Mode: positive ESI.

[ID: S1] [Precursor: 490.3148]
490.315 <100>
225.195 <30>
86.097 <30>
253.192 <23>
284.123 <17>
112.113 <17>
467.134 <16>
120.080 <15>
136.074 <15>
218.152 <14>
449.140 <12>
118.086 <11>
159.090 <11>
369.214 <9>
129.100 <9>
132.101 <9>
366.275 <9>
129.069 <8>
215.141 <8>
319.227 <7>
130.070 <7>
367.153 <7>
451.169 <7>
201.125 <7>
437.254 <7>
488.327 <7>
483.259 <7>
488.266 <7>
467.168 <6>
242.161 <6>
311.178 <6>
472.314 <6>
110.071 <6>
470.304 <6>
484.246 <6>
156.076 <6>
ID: Small ions: 156.076 C6H10N3O2+, 120.080 C8H10N+, 118.086 C5H12NO2+. Possible markers: 120.080 (phenylalanine immonium). Retention 4.2 min.

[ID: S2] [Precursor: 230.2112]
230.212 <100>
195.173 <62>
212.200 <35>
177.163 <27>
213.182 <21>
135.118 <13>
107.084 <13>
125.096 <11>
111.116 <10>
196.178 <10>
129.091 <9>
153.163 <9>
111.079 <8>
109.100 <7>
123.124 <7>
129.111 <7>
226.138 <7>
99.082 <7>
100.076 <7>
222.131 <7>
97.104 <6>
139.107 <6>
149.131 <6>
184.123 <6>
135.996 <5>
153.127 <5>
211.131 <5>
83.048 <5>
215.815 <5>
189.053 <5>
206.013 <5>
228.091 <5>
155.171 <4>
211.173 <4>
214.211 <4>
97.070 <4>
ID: The ion is C13H28NO2+. Retention 4.9 min.

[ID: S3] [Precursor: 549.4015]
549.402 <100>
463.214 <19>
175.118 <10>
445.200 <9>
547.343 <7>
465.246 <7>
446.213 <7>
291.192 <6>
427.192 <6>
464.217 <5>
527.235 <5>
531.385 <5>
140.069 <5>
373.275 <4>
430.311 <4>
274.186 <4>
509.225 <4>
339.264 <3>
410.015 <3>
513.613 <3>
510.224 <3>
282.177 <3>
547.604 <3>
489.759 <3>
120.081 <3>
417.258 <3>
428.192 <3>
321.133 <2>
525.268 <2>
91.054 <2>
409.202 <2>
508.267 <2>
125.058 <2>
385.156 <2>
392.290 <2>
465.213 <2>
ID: Small ions: 120.081 C8H10N+, 91.054 C7H7+. Retention 5.2 min.

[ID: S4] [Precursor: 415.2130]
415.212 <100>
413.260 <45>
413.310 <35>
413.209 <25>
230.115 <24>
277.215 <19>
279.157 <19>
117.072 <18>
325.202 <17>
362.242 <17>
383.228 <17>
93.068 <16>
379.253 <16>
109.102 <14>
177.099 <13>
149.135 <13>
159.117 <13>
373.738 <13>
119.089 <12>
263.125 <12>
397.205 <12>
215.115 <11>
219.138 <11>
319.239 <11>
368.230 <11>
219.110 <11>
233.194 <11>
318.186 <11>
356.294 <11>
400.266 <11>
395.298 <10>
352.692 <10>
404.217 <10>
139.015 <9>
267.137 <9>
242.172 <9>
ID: Small ions: 159.117 C12H15+, 109.102 C8H13+. Retention 5.4 min.

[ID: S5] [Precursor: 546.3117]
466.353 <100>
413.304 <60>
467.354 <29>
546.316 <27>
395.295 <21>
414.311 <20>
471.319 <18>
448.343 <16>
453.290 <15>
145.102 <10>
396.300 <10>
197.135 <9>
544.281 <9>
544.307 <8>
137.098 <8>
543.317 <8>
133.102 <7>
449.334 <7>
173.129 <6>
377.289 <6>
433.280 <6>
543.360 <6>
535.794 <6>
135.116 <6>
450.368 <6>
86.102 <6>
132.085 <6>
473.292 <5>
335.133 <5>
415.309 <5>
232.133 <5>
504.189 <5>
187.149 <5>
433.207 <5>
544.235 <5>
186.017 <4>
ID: Small ions: 173.129 C8H17N2O2+, 145.102 C11H13+, 135.116 C10H15+. Retention 5.8 min.

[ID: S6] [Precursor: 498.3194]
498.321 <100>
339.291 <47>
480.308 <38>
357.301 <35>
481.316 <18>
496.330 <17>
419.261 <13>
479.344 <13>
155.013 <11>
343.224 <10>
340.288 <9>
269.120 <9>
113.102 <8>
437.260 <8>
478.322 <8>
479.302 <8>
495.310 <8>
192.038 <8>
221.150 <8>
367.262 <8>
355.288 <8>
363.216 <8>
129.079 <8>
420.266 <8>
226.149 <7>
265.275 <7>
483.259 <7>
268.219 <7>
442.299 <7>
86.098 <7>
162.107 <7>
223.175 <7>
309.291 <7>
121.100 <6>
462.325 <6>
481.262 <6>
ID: Mass differences fit C2H8NO4P to 357.301. Tentative formulas, best first: C23H49NO8P+ (57% of fragment height). If right, neutral C23H48NO8P, [M+H]+. Assuming C23H49NO8P+: fragments: 480.308 C23H47NO7P+, 367.262 C18H40O5P+, 357.301 C21H41O4+, 343.224 C15H36O6P+, 339.291 C21H39O3+. Retention 6.4 min.

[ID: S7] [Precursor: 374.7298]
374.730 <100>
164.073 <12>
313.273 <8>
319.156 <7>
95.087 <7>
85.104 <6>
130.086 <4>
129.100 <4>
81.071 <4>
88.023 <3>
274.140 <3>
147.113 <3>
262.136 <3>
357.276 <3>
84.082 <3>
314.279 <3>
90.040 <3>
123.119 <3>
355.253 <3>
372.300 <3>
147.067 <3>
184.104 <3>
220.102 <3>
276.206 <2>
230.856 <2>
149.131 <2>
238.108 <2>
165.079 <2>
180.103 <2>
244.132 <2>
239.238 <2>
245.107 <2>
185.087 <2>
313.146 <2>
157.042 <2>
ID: Small ions: 147.113 C6H15N2O2+, 130.086 C6H12NO2+. Retention 6.6 min.

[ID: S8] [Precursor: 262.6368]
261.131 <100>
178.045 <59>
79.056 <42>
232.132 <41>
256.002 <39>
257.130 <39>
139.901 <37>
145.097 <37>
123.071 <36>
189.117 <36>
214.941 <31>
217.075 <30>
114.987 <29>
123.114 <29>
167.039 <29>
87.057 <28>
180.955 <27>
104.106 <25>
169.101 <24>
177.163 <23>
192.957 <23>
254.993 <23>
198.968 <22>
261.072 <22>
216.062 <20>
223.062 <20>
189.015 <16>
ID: Unknown. Retention 6.7 min.

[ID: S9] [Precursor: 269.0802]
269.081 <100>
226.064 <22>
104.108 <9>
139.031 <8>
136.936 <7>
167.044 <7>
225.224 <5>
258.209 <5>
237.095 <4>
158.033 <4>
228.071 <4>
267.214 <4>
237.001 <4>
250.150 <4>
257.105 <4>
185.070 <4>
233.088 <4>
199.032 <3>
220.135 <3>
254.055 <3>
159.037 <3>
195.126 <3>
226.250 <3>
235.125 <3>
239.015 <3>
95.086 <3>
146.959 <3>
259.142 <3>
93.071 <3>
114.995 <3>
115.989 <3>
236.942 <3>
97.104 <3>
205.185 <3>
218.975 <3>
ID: Small ions: 95.086 C7H11+, 93.071 C7H9+. Retention 7.0 min.

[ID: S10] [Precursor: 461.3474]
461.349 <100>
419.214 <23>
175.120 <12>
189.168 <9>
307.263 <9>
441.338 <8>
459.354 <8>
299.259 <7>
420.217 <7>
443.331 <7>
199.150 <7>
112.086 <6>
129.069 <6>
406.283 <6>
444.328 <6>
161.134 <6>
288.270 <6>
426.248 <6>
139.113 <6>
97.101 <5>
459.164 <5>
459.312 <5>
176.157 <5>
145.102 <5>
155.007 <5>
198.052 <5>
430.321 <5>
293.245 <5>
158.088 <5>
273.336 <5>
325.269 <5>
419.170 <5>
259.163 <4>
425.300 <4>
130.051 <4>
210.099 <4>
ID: Small ions: 129.069 C10H9+, 97.101 C7H13+. Retention 7.1 min.

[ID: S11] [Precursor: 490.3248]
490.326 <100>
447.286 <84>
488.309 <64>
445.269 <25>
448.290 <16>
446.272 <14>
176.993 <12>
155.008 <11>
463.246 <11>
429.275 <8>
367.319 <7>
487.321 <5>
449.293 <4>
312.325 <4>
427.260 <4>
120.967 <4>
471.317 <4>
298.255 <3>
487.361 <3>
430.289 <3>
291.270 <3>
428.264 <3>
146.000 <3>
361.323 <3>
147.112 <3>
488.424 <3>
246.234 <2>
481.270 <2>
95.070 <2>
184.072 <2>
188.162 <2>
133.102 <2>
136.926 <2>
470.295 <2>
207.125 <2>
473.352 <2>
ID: Tentatively the lipid LPE O-18:0 (C23H50NO6P, [M+Na]+). This scan alone may not settle the call. Retention 8.6 min.
Peak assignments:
- 176.993 C3H7NaO5P+
- 312.325 C20H42NO+
- 367.319 C21H44NaO3+
- 429.275 C21H43NaO5P+
- 445.269 C21H43NaO6P+
- 447.286 C21H45NaO6P+
- 490.326 C23H50NNaO6P+ (precursor)

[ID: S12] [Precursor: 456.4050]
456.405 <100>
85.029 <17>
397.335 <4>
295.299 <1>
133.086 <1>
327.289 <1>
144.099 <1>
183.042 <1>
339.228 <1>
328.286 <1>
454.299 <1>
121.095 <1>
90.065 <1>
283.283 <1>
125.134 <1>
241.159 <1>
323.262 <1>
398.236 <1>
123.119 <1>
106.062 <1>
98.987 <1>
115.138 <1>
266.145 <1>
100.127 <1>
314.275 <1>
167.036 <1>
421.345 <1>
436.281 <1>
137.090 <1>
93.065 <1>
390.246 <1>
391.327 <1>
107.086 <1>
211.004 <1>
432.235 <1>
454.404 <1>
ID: Tentative composition C27H54NO4+. Likely class: Fatty Acyls. Retention 9.7 min.
Peak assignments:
- 85.029 C4H5O2+
- 125.134 C9H17+
- 295.299 C20H39O+
- 327.289 C20H39O3+
- 328.286 C19H38NO3+
- 456.405 C27H54NO4+ (precursor)

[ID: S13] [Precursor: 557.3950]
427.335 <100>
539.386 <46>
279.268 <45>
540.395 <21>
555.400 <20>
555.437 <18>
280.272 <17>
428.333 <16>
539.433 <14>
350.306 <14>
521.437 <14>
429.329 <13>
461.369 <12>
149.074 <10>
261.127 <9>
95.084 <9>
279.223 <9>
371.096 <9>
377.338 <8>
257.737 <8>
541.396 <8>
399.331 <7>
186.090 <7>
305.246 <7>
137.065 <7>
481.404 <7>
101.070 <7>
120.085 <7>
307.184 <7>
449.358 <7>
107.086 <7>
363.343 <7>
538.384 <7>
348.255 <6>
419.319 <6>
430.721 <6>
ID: Mass differences fit H2O to 539.386. Tentative formulas, best first: C33H53N2O5+ (54% of fragment height). Assuming C33H53N2O5+: assigned ions: 539.386 C33H51N2O4+, 429.329 C30H41N2+, 428.333 C31H42N+, 427.335 C32H43+, 377.338 C20H45N2O4+, 350.306 C22H40NO2+, 348.255 C21H34NO3+, 279.268 C19H35O+, 261.127 C19H17O+, 107.086 C8H11+. Retention 10.9 min.

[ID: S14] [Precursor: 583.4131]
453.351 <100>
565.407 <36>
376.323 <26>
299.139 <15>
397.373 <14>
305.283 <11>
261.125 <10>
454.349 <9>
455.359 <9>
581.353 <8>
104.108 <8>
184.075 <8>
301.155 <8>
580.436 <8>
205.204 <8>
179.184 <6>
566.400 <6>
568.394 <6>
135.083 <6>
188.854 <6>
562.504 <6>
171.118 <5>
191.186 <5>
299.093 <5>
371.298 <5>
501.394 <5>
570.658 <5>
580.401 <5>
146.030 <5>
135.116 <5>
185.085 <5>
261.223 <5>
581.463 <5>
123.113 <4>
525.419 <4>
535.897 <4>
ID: Tentative composition C40H55O3+. Another ion of the same compound would help confirm this. Retention 11.1 min.
Peak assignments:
- 171.118 C13H15+
- 261.223 C18H29O+
- 305.283 C21H37O+
- 453.351 C34H45+
- 565.407 C40H53O2+

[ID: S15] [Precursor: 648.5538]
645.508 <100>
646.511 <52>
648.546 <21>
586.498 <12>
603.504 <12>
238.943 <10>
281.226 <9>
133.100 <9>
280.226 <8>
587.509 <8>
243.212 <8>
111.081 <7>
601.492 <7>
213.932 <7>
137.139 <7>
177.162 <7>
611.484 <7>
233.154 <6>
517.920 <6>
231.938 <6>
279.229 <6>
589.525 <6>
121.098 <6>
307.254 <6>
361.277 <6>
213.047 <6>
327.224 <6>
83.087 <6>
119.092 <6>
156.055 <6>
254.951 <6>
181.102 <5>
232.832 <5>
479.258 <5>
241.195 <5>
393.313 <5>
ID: Small ions: 121.098 C4H13N2O2+, 111.081 C7H11O+. Retention 12.9 min.

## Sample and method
Sample origin: Mus musculus
Instrument: maXis
Preparation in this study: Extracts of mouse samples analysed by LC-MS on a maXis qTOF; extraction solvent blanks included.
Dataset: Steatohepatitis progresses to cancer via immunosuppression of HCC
